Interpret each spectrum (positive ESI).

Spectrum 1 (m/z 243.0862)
intense, above 50% of base peak	155.0705 [C8H11O3+],181.0492 [C9H9O4+]
moderate, 15-50%	140.0455,156.0736,180.0409 [C9H8O4+•],195.0802,207.0650 [C11H11O4+],225.0757 [C11H13O5+],243.0853 [C11H15O6+ (precursor)]
faint, below 15%	124.0471,137.0555,141.0516,166.0863,173.0715,182.0536,189.1300,193.0437,197.0869
Annotation: Likely formula C11H14O6 ([M+H]+, ion C11H15O6+). Retention time: 68 s.
Chance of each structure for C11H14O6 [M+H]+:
  COc1cc(C(=O)C(O)CO)cc(CO)c1O: 0.19
  2,3-dihydroxy-1-(4-hydroxy-3,5-dimethoxyphenyl)propan-1-one, COc1cc(C(=O)C(O)CO)cc(OC)c1O: 0.07
  syringylglycerol, COc1cc(C(=O)OCCO)cc(OC)c1O: 0.06
  not listed: 0.68

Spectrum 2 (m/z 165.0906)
intense, above 50% of base peak	123.0805 [C8H11O+]
faint, below 15%	95.0846 [C7H11+],147.0860,165.0927 [C10H13O2+ (precursor)]
Annotation: Likely formula C10H12O2 ([M+H]+, ion C10H13O2+). This scan alone may not settle the call. Retention time: 72 s.

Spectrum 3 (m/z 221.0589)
intense, above 50% of base peak	186.0893 [C10H10N4+•],221.0590 [C10H10ClN4+ (precursor)]
moderate, 15-50%	185.0821 [C10H9N4+]
faint, below 15%	85.0635,101.0572,109.0489,127.0383,134.0888,138.0941,139.0526,141.0459,167.1053,168.0730,169.0651,170.0669,175.0911,187.0825,213.0365
Annotation: Likely formula C10H9ClN4 ([M+H]+, ion C10H10ClN4+). This scan alone may not settle the call. Retention time: 56 s.
Chance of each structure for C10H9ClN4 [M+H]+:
  4-N-(6-chloropyridazin-3-yl)benzene-1,4-diamine, Nc1ccc(Nc2ccc(Cl)nn2)cc1: 0.26
  4-N-(5-chloropyrimidin-2-yl)benzene-1,4-diamine, Nc1ccc(Nc2ncc(Cl)cn2)cc1: 0.04
  Nc1ccc(Nc2nccc(Cl)n2)cc1 (in silico): 0.03
  not listed: 0.67

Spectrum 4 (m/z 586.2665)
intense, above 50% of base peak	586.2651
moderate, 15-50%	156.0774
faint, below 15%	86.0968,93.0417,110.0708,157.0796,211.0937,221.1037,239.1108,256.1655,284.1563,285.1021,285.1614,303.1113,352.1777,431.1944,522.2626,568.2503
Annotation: Low-mass fragments fit 110.0708 C5H8N3+, 86.0968 C5H12N+. Possible markers: 110.0708 (histidine immonium), 86.0968 (leucine or isoleucine immonium). Retention time: 73 s.

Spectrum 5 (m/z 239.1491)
intense, above 50% of base peak	89.0594 [C4H9O2+],133.0864 [C6H13O3+],239.1479 [C10H23O6+ (precursor)]
moderate, 15-50%	177.1143
faint, below 15%	90.0617,107.0704 [C4H11O3+],134.0848,151.0969 [C6H15O4+],195.1281,201.0784
Annotation: Likely pentaethylene glycol, OCCOCCOCCOCCOCCO (C10H22O6, [M+H]+). Class: Organooxygen compounds. Retention time: 58 s.
Chance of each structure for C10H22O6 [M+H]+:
  pentaethylene glycol, OCCOCCOCCOCCOCCO: 0.88
  not listed: 0.12

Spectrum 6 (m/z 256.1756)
intense, above 50% of base peak	239.1494 [C10H23O6+]
moderate, 15-50%	89.0597 [C4H9O2+],133.0865 [C6H13O3+]
faint, below 15%	151.0964,177.1135,240.1518
Annotation: Likely pentaethylene glycol, OCCOCCOCCOCCOCCO (C10H22O6, [M+NH4]+). Class: Organooxygen compounds. Retention time: 58 s.
Chance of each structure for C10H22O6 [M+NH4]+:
  pentaethylene glycol, OCCOCCOCCOCCOCCO: 0.89
  not listed: 0.11

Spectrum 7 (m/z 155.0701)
intense, above 50% of base peak	95.0478,137.0594 [C8H9O2+],155.0698 [C8H11O3+ (precursor)]
moderate, 15-50%	81.0701 [C6H9+],109.0617,111.0430 [C6H7O2+],127.0758 [C7H11O2+]
faint, below 15%	91.0524,93.0688 [C7H9+],95.0892,96.0510,97.0670,99.0092,99.0420,99.0852,123.0395,137.0970,140.0487
Annotation: Ion formula C8H11O3+; adduct and structure open. May be an in-source fragment. Retention time: 69 s.

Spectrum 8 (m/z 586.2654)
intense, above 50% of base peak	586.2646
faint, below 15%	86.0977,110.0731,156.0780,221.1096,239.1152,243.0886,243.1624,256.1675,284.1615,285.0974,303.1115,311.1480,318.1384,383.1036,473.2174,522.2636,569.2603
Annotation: Unassigned. Retention time: 71 s.

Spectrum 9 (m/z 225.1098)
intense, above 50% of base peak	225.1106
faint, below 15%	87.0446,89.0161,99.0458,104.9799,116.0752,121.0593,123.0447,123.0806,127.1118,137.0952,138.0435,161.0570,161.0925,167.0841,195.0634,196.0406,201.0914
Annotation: Tentative composition C10H18NaO4+. Retention time: 63 s.

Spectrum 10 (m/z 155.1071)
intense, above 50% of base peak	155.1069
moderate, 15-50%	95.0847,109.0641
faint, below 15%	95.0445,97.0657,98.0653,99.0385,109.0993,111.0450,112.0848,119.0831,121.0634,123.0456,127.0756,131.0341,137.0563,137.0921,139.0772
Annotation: Ion formula C9H15O2+; adduct and structure open. Retention time: 74 s.

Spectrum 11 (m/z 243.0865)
intense, above 50% of base peak	155.0708 [C8H11O3+],181.0494 [C9H9O4+],243.0872 [C11H15O6+ (precursor)]
moderate, 15-50%	140.0471 [C7H8O3+•],193.0502 [C10H9O4+],197.0820,225.0756 [C11H13O5+]
faint, below 15%	123.0438 [C7H7O2+],125.0221,137.0612,141.0521,156.0730,165.0528,179.0679,180.0400,195.0693,207.0685,226.0796
Annotation: Ion formula C11H15O6+; adduct and structure open. This scan alone may not settle the call. Retention time: 70 s.
Chance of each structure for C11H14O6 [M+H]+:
  2,3-dihydroxy-1-(4-hydroxy-3,5-dimethoxyphenyl)propan-1-one, COc1cc(C(=O)C(O)CO)cc(OC)c1O: 0.19
  COCC1(O)C(=O)CCC12CC(=O)C(O)=C2O: 0.04
  not listed: 0.77

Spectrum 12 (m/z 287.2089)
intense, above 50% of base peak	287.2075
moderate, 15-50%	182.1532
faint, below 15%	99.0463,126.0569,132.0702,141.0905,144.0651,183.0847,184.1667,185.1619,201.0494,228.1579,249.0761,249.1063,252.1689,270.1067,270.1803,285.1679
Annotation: Low-mass fragments fit 144.0651 C6H10NO3+. Retention time: 67 s.

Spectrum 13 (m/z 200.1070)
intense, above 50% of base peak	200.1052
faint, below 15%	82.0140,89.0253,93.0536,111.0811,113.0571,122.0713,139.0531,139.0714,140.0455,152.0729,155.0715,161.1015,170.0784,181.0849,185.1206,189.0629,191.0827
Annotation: Likely formula C13H13NO ([M+H]+, ion C13H14NO+). Retention time: 65 s.

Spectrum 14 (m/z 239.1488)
intense, above 50% of base peak	89.0595 [C4H9O2+],133.0852 [C6H13O3+],239.1479 [C10H23O6+ (precursor)]
moderate, 15-50%	177.1125 [C8H17O4+]
faint, below 15%	107.0681,134.0908,143.1044,151.0976,167.0840,171.0851,177.0185,195.1266,199.0615,203.0906,217.0201,222.1244,223.1262,229.1016
Annotation: [M+H]+ of C10H22O6; a weak lead is pentaethylene glycol, OCCOCCOCCOCCOCCO or something close to it. Retention time: 56 s.
Chance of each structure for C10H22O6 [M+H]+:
  pentaethylene glycol, OCCOCCOCCOCCOCCO: 0.43
  not listed: 0.57

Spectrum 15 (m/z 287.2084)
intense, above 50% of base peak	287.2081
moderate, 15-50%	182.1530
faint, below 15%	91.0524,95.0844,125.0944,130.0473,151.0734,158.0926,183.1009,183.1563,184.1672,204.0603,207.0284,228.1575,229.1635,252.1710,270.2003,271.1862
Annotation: Precursor loses H2O + NH3 to 252.1710. Low-mass fragments fit 158.0926 C6H12N3O2+. Retention time: 70 s.

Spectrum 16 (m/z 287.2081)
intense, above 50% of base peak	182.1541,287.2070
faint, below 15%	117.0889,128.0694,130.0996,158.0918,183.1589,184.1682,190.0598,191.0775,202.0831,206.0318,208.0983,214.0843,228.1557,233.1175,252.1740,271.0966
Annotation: Low-mass fragments fit 158.0918 C6H12N3O2+. Retention time: 71 s.

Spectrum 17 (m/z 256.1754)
intense, above 50% of base peak	239.1490 [C10H23O6+]
moderate, 15-50%	89.0598 [C4H9O2+],133.0858 [C6H13O3+]
faint, below 15%	177.1135,195.1203,240.1508
Annotation: Likely pentaethylene glycol, OCCOCCOCCOCCOCCO (C10H22O6, [M+NH4]+). Class: Organooxygen compounds. Retention time: 57 s.
Chance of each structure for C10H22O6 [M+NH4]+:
  pentaethylene glycol, OCCOCCOCCOCCOCCO: 0.89
  not listed: 0.11

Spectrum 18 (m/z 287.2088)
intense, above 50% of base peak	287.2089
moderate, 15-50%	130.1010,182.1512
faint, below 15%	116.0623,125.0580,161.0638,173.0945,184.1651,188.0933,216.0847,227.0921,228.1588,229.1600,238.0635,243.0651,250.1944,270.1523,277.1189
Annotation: No confident match or formula. Retention time: 67 s.

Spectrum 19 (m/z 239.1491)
intense, above 50% of base peak	89.0599 [C4H9O2+],133.0853 [C6H13O3+],239.1491 [C10H23O6+ (precursor)]
moderate, 15-50%	177.1109 [C8H17O4+]
faint, below 15%	90.0637,134.0891,151.0959 [C6H15O4+],195.1203
Annotation: Likely pentaethylene glycol, OCCOCCOCCOCCOCCO (C10H22O6, [M+H]+). Class: Organooxygen compounds. This scan alone may not settle the call. Retention time: 57 s.
Chance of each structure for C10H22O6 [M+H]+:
  pentaethylene glycol, OCCOCCOCCOCCOCCO: 0.83
  not listed: 0.17

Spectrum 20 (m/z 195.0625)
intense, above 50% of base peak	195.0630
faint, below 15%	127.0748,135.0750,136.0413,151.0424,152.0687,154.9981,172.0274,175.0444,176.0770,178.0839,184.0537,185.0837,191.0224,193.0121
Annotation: Tentative composition C8H12NaO4+. This scan alone may not settle the call. Retention time: 70 s.

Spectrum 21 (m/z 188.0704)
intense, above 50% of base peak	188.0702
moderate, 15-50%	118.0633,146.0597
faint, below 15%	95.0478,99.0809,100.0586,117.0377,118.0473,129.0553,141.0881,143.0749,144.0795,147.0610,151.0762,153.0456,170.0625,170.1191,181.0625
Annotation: Ion formula C11H10NO2+; adduct and structure open. Retention time: 57 s.

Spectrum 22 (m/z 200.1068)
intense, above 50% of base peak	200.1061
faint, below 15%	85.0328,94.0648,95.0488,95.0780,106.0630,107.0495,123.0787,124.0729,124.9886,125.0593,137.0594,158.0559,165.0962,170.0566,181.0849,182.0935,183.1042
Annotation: Likely formula C13H13NO ([M+H]+, ion C13H14NO+). Retention time: 66 s.

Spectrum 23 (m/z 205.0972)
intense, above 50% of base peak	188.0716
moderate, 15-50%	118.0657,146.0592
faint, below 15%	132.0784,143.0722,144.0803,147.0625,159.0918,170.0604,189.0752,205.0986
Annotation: Ion formula C11H13N2O2+; adduct and structure open. This scan alone may not settle the call. Retention time: 56 s.

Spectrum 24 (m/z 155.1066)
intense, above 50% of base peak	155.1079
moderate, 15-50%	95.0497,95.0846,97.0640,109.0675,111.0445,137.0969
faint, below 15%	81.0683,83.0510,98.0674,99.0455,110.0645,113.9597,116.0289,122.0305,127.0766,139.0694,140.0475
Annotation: Ion formula C9H15O2+; adduct and structure open. Retention time: 73 s.

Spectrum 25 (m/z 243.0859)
intense, above 50% of base peak	155.0700 [C8H11O3+],181.0504,243.0864 [C11H15O6+ (precursor)]
moderate, 15-50%	140.0474 [C7H8O3+•],193.0473,195.0673,207.0657 [C11H11O4+],225.0753 [C11H13O5+]
faint, below 15%	133.0293,137.0599 [C8H9O2+],141.0488,156.0749,163.0413,165.0502,179.0699 [C10H11O3+],182.0548,197.0837,208.0674
Annotation: Ion formula C11H15O6+; adduct and structure open. This scan alone may not settle the call. Retention time: 71 s.
Chance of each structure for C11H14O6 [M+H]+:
  2,3-dihydroxy-1-(4-hydroxy-3,5-dimethoxyphenyl)propan-1-one, COc1cc(C(=O)C(O)CO)cc(OC)c1O: 0.25
  syringylglycerol, COc1cc(C(=O)OCCO)cc(OC)c1O: 0.06
  3,3-dihydroxy-1-(4-hydroxy-3,5-dimethoxyphenyl)propan-1-one, COc1cc(C(=O)CC(O)O)cc(OC)c1O: 0.05
  not listed: 0.64
